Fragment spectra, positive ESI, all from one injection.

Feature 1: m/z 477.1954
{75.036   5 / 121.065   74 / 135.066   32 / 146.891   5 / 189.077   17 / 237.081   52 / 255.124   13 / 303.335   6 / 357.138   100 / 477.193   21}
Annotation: Fragments with one fitting formula: 135.066 C6H7N4+, 121.065 C8H9O+. Tentative formulas, best first: C26H29N4O3S+ 0.19. RT = 3.3 min

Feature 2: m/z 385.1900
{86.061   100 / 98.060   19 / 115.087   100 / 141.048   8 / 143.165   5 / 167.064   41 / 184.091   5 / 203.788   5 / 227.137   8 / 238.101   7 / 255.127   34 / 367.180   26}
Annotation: Precursor loses H2O to 367.180. Tentative formulas, best first: C17H29N4O4S+ 0.83. Top candidate: [M+H]+ of C17H28N4O4S. Under C17H29N4O4S+: fragments: 367.180 C17H27N4O3S+, 255.127 C11H19N4OS+, 238.101 C11H16N3OS+, 184.091 C8H14N3S+, 167.064 C8H11N2S+, 141.048 C6H9N2S+, 115.087 C5H11N2O+, 98.060 C5H8NO+, 86.061 C4H8NO+. RT = 2.9 min

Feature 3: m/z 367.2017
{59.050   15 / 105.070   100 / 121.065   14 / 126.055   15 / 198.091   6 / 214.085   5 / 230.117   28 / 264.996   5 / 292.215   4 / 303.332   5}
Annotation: Tentative formulas, best first: C22H27N2O3+ 0.59. Top candidate: [M+H]+ of C22H26N2O3. Under C22H27N2O3+: fragment formulas: 230.117 C14H16NO2+, 198.091 C13H12NO+, 126.055 C6H8NO2+, 121.065 C8H9O+, 105.070 C8H9+, 59.050 C3H7O+. RT = 3.5 min

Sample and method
Source: Escherichia coli
Acquired on: Q Exactive HF
Preparation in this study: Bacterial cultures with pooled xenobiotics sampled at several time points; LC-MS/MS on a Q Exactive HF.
Time: time point 9
Method: Q Exactive HF
Project: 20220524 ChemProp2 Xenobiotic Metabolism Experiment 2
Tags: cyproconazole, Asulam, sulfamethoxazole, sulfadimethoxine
